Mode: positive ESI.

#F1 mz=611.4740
strong (>30%): 89.0591 [C4H9O2+] 133.0858 [C6H13O3+] 177.1111 309.2780 [C20H37O2+] 611.4738 [C32H67O10+ (precursor)]
medium (5-30%): 85.1002 [C6H13+] 87.0439 [C4H7O2+] 99.1159 [C7H15+] 197.2273 [C14H29+] 221.1429 265.1645 [C12H25O6+] 283.2600 285.2767 310.2852 329.3052 [C20H41O3+] 371.2308 415.2546 [C18H39O10+ (loss of C14H28)] 607.8957
What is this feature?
[M+H]+ of C32H66O10; a weak lead is CCCCCCCCCCCCCCOCCOCCOCCOCCOCCOCCOCCOCCOCCO or something close to it. RT 7.1 min.
Structure candidates for C32H66O10 [M+H]+, most likely first: CCCCCCCCCCCCCCOCCOCCOCCOCCOCCOCCOCCOCCOCCO, p=0.68 | none of these, p=0.32

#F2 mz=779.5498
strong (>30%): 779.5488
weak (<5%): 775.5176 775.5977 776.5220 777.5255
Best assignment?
Best ion formula, uncertain: C39H80NaO13+. Another ion of the same compound would help confirm this. RT 7.1 min.

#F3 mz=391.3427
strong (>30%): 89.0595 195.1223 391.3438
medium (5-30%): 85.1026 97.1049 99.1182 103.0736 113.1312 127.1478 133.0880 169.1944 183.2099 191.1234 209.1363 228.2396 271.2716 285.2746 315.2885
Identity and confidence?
Likely formula C22H46O5 ([M+H]+, ion C22H47O5+). RT 7.1 min.

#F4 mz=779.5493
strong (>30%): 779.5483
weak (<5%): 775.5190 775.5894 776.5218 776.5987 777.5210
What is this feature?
Best ion formula, uncertain: C39H80NaO13+. Another ion of the same compound would help confirm this. RT 7.1 min.

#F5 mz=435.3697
strong (>30%): 89.0598 133.0853 239.1478 [C10H23O6+ (loss of C14H28)] 435.3689 [C24H51O6+ (precursor)]
medium (5-30%): 85.1005 [C6H13+] 97.1018 [C7H13+] 99.1182 103.0741 127.1492 151.0958 [C6H15O4+] 177.1130 195.1253 197.2286 285.2833 347.3179
weak (<5%): 83.0871 86.1046 221.1338
Annotation?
Likely formula C24H50O6 ([M+H]+, ion C24H51O6+). This scan alone may not settle the call. RT 7.1 min.
Structure candidates for C24H50O6 [M+H]+, most likely first: CCCCCCCCCCCCCCOCCOCCOCCOCCOCCO, p=0.31 | CCCCCCCCOCCOCCOCCOCCOCCOCCCCCC, p=0.16 | CCCCCCCCCCOCCOCCOCCOCCOCCOCCCC, p=0.04 | CCCCCCCOCCOCCOCCOCCOCCOCCCCCCC, p=0.03 | none of these, p=0.46

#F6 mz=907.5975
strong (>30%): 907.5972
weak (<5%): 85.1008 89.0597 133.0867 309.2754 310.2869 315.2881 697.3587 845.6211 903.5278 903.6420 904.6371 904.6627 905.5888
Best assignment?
By mass alone: 89.0597 C4H9O2+, 85.1008 C6H13+. Commonly read as 89.0597 (polyethylene glycol unit), though other structures fit. No formula scored well. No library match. RT 7.1 min.

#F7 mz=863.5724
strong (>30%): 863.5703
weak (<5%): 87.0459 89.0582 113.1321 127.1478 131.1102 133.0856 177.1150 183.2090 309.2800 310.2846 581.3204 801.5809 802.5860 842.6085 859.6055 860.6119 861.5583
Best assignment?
By mass alone: 127.1478 C9H19+, 113.1321 C8H17+. No formula scored well. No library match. RT 7.1 min.

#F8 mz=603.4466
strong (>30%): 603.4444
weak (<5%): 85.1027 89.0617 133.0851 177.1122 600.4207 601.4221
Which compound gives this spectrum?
Best ion formula, uncertain: C31H64NaO9+. Another ion of the same compound would help confirm this. RT 7.2 min.

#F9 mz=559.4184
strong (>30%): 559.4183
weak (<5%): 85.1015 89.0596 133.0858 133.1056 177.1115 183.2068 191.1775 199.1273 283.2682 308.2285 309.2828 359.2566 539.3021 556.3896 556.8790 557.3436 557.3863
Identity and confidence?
Best ion formula, uncertain: C29H60NaO8+. This scan alone may not settle the call. RT 7.2 min.

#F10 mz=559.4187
strong (>30%): 559.4186 [C29H60NaO8+ (precursor)]
weak (<5%): 89.0596 133.0850 177.1126 227.2370 [C15H31O+] 556.3907 557.3993
Annotation?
Likely formula C29H60O8 ([M+Na]+, ion C29H60NaO8+). This scan alone may not settle the call. RT 7.2 min.
Structure candidates for C29H60O8 [M+Na]+, most likely first: CCCCCCCCCCCCCCCOCCOCCOCCOCCOCCOCCOCCO, p=0.08 | CCCCCCCCCCCCOCCOCCOCCOCCOCCCCCOCCOCCO, p=0.06 | none of these, p=0.86

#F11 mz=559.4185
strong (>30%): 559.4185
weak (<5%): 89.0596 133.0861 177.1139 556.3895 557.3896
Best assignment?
Best ion formula, uncertain: C29H60NaO8+. This scan alone may not settle the call. RT 7.2 min.

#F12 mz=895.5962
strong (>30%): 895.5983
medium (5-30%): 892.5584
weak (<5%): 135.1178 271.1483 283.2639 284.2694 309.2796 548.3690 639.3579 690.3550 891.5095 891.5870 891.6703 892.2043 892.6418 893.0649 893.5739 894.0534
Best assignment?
Best ion formula, uncertain: C44H88NaO16+. Another ion of the same compound would help confirm this. RT 7.2 min.

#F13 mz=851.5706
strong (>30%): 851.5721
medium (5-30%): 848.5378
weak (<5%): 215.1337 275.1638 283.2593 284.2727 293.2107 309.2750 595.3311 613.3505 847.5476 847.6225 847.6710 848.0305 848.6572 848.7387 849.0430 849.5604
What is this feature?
Best ion formula, uncertain: C42H84NaO15+. Another ion of the same compound would help confirm this. RT 7.2 min.

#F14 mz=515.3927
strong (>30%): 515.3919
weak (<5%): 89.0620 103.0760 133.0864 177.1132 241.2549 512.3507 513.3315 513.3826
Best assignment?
Best ion formula, uncertain: C27H56NaO7+. This scan alone may not settle the call. RT 7.3 min.

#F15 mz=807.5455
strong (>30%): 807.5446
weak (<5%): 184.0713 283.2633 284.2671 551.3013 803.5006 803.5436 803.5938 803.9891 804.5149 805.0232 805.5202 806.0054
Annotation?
Best ion formula, uncertain: C40H80NaO14+. Another ion of the same compound would help confirm this. RT 7.3 min.

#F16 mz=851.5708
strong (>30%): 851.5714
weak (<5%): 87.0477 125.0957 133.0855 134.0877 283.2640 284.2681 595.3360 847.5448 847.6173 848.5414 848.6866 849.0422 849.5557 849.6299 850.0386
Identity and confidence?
Best ion formula, uncertain: C42H84NaO15+. Another ion of the same compound would help confirm this. RT 7.3 min.

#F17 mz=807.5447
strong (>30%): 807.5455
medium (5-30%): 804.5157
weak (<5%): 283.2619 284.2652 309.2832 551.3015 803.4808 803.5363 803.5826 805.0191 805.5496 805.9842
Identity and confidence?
Best ion formula, uncertain: C40H80NaO14+. Another ion of the same compound would help confirm this. RT 7.3 min.

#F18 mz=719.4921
strong (>30%): 719.4922 [C36H72NaO12+ (precursor)]
weak (<5%): 283.2621 [C18H35O2+] 284.2657 463.2518 [C20H40NaO10+] 717.4744
What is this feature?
Best ion formula, uncertain: C36H72NaO12+. This scan alone may not settle the call. RT 7.3 min.
Structure candidates for C36H72O12 [M+Na]+, most likely first: CCCCCCCCCCCCCCCC(=O)OCCOCCOCCOCCOCCOCCOCCOCCOCCOCCO, p=0.26 | none of these, p=0.74

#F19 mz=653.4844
strong (>30%): 283.2634 [C18H35O2+]
medium (5-30%): 89.0596 [C4H9O2+] 133.0862 [C6H13O3+] 284.2680 653.4827 [C34H69O11+ (precursor)]
weak (<5%): 85.1022 177.1124 [C8H17O4+] 184.0736 221.1377 285.2693 309.2796 315.2929 415.3387 649.4779 650.4253 650.4703 650.9160 651.4323
Best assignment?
[M+H]+ of C34H68O11; a weak lead is CCCCCCCCCCCCCCCC(=O)OCCOCCOCCOCCOCCOCCOCCOCCOCCO or something close to it. RT 7.3 min.
Structure candidates for C34H68O11 [M+H]+, most likely first: CCCCCCCCCCCCCCCC(=O)OCCOCCOCCOCCOCCOCCOCCOCCOCCO, p=0.64 | none of these, p=0.36

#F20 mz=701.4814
strong (>30%): 701.4815 [C36H70NaO11+ (precursor)]
weak (<5%): 309.2771 [C18H38NaO2+] 310.2815 419.2288 [C20H35O9+] 698.5303 699.4594
Which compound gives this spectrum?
[M+Na]+ of C36H70O11; probably CCCCCCCCC=CCCCCCCCC(=O)OCCOCCOCCOCCOCCOCCOCCOCCOCCO or a near isomer. RT 7.4 min.
Structure candidates for C36H70O11 [M+Na]+, most likely first: CCCCCCCCC=CCCCCCCCC(=O)OCCOCCOCCOCCOCCOCCOCCOCCOCCO, p=0.73 | none of these, p=0.27

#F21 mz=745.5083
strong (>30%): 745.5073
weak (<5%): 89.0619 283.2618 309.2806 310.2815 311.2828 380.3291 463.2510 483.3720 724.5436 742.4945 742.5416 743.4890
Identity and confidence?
Best ion formula, uncertain: C38H74NaO12+. This scan alone may not settle the call. RT 7.4 min.

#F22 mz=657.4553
strong (>30%): 657.4547 [C34H66NaO10+ (precursor)]
weak (<5%): 215.1256 [C9H20NaO4+] 309.2794 [C20H37O2+] 310.2838 311.2935 [C20H39O2+] 375.1999 655.4418
Which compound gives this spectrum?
[M+Na]+ of C34H66O10; a weak lead is CCCCCCCCC=CCCCCCCCC(=O)OCCOCCOCCOCCOCCOCCOCCOCCO or something close to it. Class: Fatty Acyls. RT 7.5 min.
Structure candidates for C34H66O10 [M+Na]+, most likely first: CCCCCCCCC=CCCCCCCCC(=O)OCCOCCOCCOCCOCCOCCOCCOCCO, p=0.60 | none of these, p=0.40

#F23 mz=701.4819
strong (>30%): 701.4810 [C36H70NaO11+ (precursor)]
weak (<5%): 89.0610 309.2785 [C20H37O2+] 310.2826 311.2938 [C20H39O2+] 419.2235 [C18H36NaO9+] 699.4684
Annotation?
[M+Na]+ of C36H70O11; a weak lead is CCCCCCCCC=CCCCCCCCC(=O)OCCOCCOCCOCCOCCOCCOCCOCCOCCO or something close to it. RT 7.5 min.
Structure candidates for C36H70O11 [M+Na]+, most likely first: CCCCCCCCC=CCCCCCCCC(=O)OCCOCCOCCOCCOCCOCCOCCOCCOCCO, p=0.62 | none of these, p=0.38

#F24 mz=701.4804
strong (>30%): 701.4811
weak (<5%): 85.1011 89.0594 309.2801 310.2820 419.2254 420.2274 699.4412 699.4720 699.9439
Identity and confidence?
Best ion formula, uncertain: C36H70NaO11+. This scan alone may not settle the call. RT 7.5 min.

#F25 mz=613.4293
strong (>30%): 613.4286 [C32H62NaO9+ (precursor)]
weak (<5%): 309.2793 [C20H37O2+] 611.3907
Annotation?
Likely formula C32H62O9 ([M+Na]+, ion C32H62NaO9+). This scan alone may not settle the call. RT 7.5 min.
Structure candidates for C32H62O9 [M+Na]+, most likely first: CCCCCCCCC=CCCCCCCCC(=O)OCCOCCOCCOCCOCCOCCOCCO (in silico), p=0.12 | none of these, p=0.88
